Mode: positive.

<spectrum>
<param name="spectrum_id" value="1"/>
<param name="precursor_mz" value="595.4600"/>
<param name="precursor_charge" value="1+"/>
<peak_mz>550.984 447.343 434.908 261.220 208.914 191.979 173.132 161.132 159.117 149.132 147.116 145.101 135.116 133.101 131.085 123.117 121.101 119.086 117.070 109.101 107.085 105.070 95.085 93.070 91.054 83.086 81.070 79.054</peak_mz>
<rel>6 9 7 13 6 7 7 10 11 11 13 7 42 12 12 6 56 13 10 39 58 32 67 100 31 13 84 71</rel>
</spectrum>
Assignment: Fragments with one fitting formula: 173.132 C13H17+, 161.132 C12H17+, 159.117 C12H15+, 149.132 C11H17+, 147.116 C11H15+, 145.101 C11H13+, 135.116 C10H15+, 133.101 C10H13+, 131.085 C10H11+, 123.117 C9H15+, 121.101 C9H13+, 119.086 C9H11+, 117.070 C9H9+, 109.101 C8H13+, 107.085 C8H11+, 105.070 C8H9+, 95.085 C7H11+, 93.070 C7H9+, 91.054 C7H7+, 83.086 C6H11+, 81.070 C6H9+, 79.054 C6H7+. Commonly read as 91.054 (benzyl or tropylium), though other structures fit. No formula scored well. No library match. It comes off at 5.3 min.

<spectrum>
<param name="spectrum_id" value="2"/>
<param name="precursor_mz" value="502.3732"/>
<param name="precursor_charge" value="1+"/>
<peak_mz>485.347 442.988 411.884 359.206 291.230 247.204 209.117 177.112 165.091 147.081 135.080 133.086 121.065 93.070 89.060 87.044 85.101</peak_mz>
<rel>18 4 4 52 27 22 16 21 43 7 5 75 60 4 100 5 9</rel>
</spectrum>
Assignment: Tentatively CCCCCCCCCc1ccc(OCCOCCOCCOCCOCCOCCO)cc1 or a related isomer (C27H48O7, [M+NH4]+). Likely class: Benzene and substituted derivatives. It comes off at 5.4 min.
Fragment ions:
m/z 85.101 C6H13+
m/z 87.044 C4H7O2+
m/z 121.065 C8H9O+
m/z 135.080 C9H11O+
m/z 147.081 C10H11O+
m/z 165.091 C10H13O2+
m/z 209.117 C12H17O3+
m/z 247.204 C17H27O+
m/z 359.206 C18H31O7+ (loss of C9H21N)
m/z 485.347 C27H49O7+ (loss of NH3)
Possible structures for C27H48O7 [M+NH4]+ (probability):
21% CCCCCCC(C)(C)c1ccc(OCCOCCOCCOCCOCCOCCO)cc1
14% CCCCCCCCCc1ccc(OCCOCCOCCOCCOCCOCCO)cc1
65% something else

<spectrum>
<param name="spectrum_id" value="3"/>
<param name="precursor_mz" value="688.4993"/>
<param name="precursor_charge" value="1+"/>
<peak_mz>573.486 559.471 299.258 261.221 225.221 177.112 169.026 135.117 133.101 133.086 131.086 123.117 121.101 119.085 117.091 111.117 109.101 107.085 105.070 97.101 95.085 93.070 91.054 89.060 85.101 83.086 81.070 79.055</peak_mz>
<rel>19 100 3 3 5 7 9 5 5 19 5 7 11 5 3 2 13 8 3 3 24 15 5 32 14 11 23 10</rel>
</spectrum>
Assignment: Best ion formula, uncertain: C37H70NO10+. This spectrum alone may not be enough to confirm it. It comes off at 5.4 min.
Fragment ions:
m/z 79.055 C6H7+
m/z 81.070 C6H9+
m/z 83.086 C6H11+
m/z 85.101 C6H13+
m/z 91.054 C7H7+
m/z 93.070 C7H9+
m/z 95.085 C7H11+
m/z 107.085 C8H11+
m/z 109.101 C8H13+
m/z 119.085 C9H11+
m/z 121.101 C9H13+
m/z 123.117 C9H15+
m/z 131.086 C10H11+
m/z 133.101 C10H13+
m/z 135.117 C10H15+
m/z 225.221 C15H29O+
m/z 559.471 C36H63O4+ (loss of CH7NO6)

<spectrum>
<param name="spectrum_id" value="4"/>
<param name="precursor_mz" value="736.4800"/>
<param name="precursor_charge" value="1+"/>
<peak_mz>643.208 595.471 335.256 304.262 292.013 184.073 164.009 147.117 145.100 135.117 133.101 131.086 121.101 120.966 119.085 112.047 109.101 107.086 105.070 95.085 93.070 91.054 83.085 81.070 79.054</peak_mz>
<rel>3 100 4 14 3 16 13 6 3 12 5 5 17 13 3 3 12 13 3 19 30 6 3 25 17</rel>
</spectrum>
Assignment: Fragments with one fitting formula: 147.117 C11H15+, 135.117 C10H15+, 133.101 C10H13+, 131.086 C10H11+, 121.101 C9H13+, 109.101 C8H13+, 107.086 C8H11+, 95.085 C7H11+, 93.070 C7H9+, 91.054 C7H7+, 81.070 C6H9+, 79.054 C6H7+. Candidate ion formulas, none certain: C44H66NO8+ (score 0.10, explains 88%). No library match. It comes off at 5.5 min.

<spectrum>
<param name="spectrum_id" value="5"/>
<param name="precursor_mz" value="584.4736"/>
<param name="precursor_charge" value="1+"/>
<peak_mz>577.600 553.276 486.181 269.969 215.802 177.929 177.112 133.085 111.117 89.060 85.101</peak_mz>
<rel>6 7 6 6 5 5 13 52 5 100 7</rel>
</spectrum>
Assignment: Tentatively CCCCCCCCCCCCCCOCCOCCOCCOCCOCCOCCOCCOCCO or a related isomer (C30H62O9, [M+NH4]+). Likely class: Organooxygen compounds. It comes off at 5.7 min.
Fragment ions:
m/z 85.101 C6H13+
m/z 89.060 C4H9O2+
m/z 111.117 C8H15+
m/z 133.085 C6H13O3+
m/z 177.112 C8H17O4+
Possible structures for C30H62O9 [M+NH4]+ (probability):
58% CCCCCCCCCCCCCCOCCOCCOCCOCCOCCOCCOCCOCCO
42% something else

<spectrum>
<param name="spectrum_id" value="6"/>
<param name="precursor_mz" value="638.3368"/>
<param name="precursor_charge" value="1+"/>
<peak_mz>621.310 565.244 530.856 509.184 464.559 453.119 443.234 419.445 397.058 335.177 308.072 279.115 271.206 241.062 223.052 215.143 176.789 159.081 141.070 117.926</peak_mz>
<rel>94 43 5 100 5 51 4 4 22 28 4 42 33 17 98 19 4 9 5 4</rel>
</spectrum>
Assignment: Best ion formula, uncertain: C33H54NO7P2+. It comes off at 5.9 min.
Fragment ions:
m/z 141.070 C11H9+
m/z 159.081 C11H11O+
m/z 215.143 C15H19O+
m/z 223.052 C11H12O3P+
m/z 241.062 C11H14O4P+
m/z 271.206 C19H27O+
m/z 335.177 C19H28O3P+
m/z 397.058 C17H19O7P2+
m/z 509.184 C25H35O7P2+ (loss of C8H19N)
m/z 621.310 C33H51O7P2+ (loss of NH3)
Possible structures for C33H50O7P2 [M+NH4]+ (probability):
39% CC(C)(C)c1ccc(OP2OCC3(CO2)COP(=O)(Oc2ccc(C(C)(C)C)cc2C(C)(C)C)OC3)c(C(C)(C)C)c1
61% something else

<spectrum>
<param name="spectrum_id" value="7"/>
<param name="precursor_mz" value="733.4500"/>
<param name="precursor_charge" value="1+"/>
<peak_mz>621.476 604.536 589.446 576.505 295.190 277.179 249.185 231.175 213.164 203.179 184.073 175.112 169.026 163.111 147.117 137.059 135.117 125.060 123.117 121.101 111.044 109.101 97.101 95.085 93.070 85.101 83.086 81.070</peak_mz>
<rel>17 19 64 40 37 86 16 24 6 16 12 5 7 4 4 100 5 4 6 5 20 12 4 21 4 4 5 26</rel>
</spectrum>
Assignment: Fragments with one fitting formula: 123.117 C9H15+, 111.044 C6H7O2+, 109.101 C8H13+, 95.085 C7H11+, 83.086 C6H11+, 81.070 C6H9+. No formula scored well. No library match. It comes off at 5.9 min.

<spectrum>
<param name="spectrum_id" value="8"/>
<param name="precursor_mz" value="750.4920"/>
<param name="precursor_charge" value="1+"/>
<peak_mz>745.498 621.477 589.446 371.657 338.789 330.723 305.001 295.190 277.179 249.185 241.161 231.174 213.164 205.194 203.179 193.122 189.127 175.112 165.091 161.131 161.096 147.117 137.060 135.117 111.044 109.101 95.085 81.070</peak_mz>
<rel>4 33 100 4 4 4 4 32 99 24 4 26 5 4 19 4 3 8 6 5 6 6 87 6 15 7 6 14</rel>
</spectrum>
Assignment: Fragments with one fitting formula: 147.117 C11H15+, 135.117 C10H15+, 109.101 C8H13+, 95.085 C7H11+, 81.070 C6H9+. Candidate ion formulas, none certain: C45H68NO8+ (score 0.22, explains 100%). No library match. It comes off at 5.9 min.

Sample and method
Organism: Cucumis melo
Instrument: Q Exactive
This injection: time: 5 days after seed treatment; treatment: Bacillus subtilis pps (fengycin) mutant; extract: methanol; material: radicle section (root); root section: extremo
Project: Roots metabolome analysis bacteria
